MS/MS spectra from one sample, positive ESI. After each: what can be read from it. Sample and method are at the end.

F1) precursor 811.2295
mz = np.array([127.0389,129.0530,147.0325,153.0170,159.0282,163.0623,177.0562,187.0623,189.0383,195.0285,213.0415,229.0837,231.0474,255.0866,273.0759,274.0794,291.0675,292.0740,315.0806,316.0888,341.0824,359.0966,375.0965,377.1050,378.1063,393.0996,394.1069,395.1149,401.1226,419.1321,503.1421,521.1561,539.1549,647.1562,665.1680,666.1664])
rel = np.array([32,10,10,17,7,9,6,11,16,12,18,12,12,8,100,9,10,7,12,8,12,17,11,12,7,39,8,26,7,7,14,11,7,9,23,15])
C36H43O21+; most likely C36H42O21 as [M+H]+. No structure assigned. tR 204 s.

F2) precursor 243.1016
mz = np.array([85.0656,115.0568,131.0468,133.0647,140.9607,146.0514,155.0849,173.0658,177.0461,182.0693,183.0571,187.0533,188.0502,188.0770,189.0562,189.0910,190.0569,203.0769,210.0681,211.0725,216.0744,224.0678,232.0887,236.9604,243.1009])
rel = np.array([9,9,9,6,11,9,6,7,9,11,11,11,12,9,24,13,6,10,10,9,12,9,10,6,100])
Ion formula C15H15O3+; adduct and structure open. This scan alone may not settle the call. tR 205 s.

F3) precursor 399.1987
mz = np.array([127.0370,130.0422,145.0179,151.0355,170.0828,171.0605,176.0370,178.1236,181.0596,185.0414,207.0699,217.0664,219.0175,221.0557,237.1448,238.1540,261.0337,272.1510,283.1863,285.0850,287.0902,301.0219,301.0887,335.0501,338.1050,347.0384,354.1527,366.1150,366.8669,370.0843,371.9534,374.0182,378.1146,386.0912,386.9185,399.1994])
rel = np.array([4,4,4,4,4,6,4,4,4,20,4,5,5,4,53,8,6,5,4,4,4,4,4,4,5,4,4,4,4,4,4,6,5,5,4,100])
Best ion formula, uncertain: C18H32NaO8+. This scan alone may not settle the call. Confidence 0.82. tR 207 s.
Peaks:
  399.1994 = precursor
  301.0887 = C11H18NaO8+ (C7H14 lost)
  283.1863 = C14H28NaO4+
  237.1448 = C12H22NaO3+
  185.0414 = C6H10NaO5+
  151.0355 = C6H8NaO3+
  127.0370 = C4H8NaO3+

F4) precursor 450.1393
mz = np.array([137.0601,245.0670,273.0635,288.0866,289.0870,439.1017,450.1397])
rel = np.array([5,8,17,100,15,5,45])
Ion formula C21H24NO10+; adduct and structure open. This scan alone may not settle the call. tR 211 s.

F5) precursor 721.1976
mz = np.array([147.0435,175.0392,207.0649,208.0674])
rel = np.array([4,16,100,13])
Best ion formula, uncertain: C33H37O18+. Confidence 0.67. tR 213 s.
Peaks:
  207.0649 = C11H11O4+
  175.0392 = C10H7O3+
  147.0435 = C9H7O2+

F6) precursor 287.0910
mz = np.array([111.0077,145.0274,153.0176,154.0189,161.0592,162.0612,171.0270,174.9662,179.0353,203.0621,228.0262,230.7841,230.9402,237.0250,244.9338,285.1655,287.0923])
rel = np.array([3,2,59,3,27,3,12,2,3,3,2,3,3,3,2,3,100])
Tentative formulas, best first: C16H15O5+ 0.70. Top candidate: [M+H]+ of C16H14O5. If C16H15O5+: fragment formulas: 161.0592 C10H9O2+, 153.0176 C7H5O4+, 145.0274 C9H5O2+, 111.0077 C5H3O3+. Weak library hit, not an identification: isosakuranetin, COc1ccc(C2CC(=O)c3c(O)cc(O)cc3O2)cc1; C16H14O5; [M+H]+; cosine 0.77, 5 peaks. tR 215 s.

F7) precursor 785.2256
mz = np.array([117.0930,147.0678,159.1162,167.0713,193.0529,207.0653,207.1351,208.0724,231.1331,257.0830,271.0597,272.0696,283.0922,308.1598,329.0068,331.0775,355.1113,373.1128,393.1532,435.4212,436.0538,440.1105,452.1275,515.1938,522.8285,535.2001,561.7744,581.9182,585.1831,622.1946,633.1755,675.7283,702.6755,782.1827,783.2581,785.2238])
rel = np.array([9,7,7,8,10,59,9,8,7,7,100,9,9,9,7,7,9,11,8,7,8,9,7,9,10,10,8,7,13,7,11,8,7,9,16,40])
C38H41O18+; most likely C38H40O18 as [M+H]+. No structure assigned. Class: Flavonoids. This scan alone may not settle the call. Confidence 0.86. tR 219 s.
Candidates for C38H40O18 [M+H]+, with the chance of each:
  COc1cc(C=CC(=O)OC2C(Oc3cc(O)c4c(=O)cc(-c5ccc(O)cc5)oc4c3)OC(COC3OC(C)C(O)C(O)C3O)C(O)C2O)cc(OC)c1O (in silico) 0.10
  COc1cc(C=CC(=O)OCC2OC(Oc3cc(O)c4c(=O)cc(-c5ccc(O)cc5)oc4c3)C(OC3OC(C)C(O)C(O)C3O)C(O)C2O)cc(OC)c1O (in silico) 0.08
  none of these 0.82
Peaks:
  785.2238 = precursor
  393.1532 = C20H25O8+
  373.1128 = C16H21O10+
  355.1113 = C27H15O+
  271.0597 = C15H11O5+
  207.0653 = C11H11O4+
  159.1162 = C12H15+

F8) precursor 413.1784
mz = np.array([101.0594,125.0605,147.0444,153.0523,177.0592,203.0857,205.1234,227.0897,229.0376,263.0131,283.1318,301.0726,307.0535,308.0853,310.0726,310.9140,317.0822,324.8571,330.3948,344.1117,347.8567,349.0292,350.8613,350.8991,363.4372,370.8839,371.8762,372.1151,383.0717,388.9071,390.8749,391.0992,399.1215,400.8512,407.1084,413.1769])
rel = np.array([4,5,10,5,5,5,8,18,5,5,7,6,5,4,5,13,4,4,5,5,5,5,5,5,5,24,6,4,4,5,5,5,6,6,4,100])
Best ion formula, uncertain: C20H29O9+. This scan alone may not settle the call. tR 228 s.

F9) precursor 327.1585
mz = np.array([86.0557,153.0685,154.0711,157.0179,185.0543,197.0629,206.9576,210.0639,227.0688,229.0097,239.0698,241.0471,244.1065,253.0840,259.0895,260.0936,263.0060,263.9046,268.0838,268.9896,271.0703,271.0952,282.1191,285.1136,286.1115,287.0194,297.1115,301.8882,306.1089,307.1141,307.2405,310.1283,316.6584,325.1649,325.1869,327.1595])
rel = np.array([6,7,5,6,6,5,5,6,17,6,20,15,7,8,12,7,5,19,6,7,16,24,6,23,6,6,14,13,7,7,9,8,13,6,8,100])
C20H23O4+; most likely C20H22O4 as [M+H]+. No structure assigned. tR 230 s.

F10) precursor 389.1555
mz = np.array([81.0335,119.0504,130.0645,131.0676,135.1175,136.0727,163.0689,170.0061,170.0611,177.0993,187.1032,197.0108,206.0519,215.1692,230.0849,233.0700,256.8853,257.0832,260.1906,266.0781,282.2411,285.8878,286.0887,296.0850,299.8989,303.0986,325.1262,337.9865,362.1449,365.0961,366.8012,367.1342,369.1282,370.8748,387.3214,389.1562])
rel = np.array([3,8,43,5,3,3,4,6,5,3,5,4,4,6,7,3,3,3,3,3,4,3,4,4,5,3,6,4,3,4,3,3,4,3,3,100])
Fragments with one fitting formula: 130.0645 C9H8N+, 81.0335 C5H5O+. No confident formula. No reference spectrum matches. tR 231 s.

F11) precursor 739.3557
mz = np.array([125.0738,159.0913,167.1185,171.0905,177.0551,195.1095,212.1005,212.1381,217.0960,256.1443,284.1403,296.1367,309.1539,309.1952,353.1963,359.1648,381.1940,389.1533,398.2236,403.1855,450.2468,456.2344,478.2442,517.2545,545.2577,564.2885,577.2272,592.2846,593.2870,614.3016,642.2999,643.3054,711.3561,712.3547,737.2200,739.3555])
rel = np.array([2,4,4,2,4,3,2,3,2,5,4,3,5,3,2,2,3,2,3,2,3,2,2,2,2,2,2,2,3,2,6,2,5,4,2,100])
Best ion formula, uncertain: C39H47N8O7+. This scan alone may not settle the call. Confidence 0.75. tR 232 s.
Peaks:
  739.3555 = precursor
  642.2999 = C34H40N7O6+ (C5H7NO lost)
  592.2846 = C30H38N7O6+
  577.2272 = C31H29N8O4+
  545.2577 = C25H35N7O7+•
  517.2545 = C28H33N6O4+
  456.2344 = C22H30N7O4+
  398.2236 = C28H30O2+•
  389.1533 = C28H21O2+
  381.1940 = C26H25N2O+
  359.1648 = C27H21N+•
  353.1963 = C20H25N4O2+
  309.1952 = C20H25N2O+
  309.1539 = C14H21N4O4+
  296.1367 = C15H16N6O+•
  284.1403 = C18H20O3+•
  256.1443 = C15H18N3O+
  217.0960 = C12H13N2O2+
  212.1381 = C10H18N3O2+
  171.0905 = C11H11N2+
  159.0913 = C10H11N2+

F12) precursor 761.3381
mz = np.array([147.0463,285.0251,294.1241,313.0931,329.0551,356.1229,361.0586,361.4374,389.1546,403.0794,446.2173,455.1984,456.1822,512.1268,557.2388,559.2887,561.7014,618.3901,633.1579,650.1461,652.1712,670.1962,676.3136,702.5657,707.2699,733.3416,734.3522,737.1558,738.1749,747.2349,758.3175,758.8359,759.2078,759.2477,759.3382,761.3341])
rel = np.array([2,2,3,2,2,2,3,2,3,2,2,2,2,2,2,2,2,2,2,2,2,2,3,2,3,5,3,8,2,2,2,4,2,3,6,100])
Best ion formula, uncertain: C39H46N8NaO7+. This ion alone may not settle the call. tR 232 s.

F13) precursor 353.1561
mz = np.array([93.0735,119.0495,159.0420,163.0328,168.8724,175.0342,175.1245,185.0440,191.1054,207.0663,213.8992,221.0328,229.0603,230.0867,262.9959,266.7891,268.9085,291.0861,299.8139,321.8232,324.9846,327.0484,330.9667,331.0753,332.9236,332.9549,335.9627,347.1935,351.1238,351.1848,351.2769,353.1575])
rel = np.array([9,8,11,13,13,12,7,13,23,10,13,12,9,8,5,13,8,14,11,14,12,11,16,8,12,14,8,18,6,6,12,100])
Best ion formula, uncertain: C16H26NaO7+. This ion alone may not settle the call. Some main peaks are unassigned, so the spectrum may be mixed. tR 233 s.

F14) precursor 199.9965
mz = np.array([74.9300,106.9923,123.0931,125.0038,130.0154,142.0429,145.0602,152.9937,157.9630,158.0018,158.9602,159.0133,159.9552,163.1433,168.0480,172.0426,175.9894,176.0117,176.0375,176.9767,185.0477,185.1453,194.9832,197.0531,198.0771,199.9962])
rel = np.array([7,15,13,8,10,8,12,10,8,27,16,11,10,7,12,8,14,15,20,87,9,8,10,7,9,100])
No confident formula. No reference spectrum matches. tR 236 s.

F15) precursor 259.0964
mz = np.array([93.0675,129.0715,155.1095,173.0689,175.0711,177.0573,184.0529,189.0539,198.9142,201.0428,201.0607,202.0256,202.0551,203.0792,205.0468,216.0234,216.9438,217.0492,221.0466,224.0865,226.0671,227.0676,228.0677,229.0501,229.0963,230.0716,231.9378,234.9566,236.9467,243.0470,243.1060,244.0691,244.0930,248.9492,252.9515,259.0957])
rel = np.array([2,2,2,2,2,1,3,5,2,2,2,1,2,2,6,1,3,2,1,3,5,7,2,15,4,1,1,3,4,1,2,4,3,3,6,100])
Ion formula C15H15O4+; adduct and structure open. This scan alone may not settle the call. tR 237 s.

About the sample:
Organism: Citrus sinensis
MS platform: maXis 4G
Preparation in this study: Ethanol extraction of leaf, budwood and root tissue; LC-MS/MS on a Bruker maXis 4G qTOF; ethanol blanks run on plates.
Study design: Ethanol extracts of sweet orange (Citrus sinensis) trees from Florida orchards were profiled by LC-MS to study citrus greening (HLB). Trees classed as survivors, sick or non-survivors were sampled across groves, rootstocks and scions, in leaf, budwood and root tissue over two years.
Sample metadata: material: Leaf; genotype: rootstock 897 (Cleo x Flying Dragon Trifoliate); extract: ethanol; strain: Ruby Red scion; disease rating: 2.5; setting: orchard grove
Dataset: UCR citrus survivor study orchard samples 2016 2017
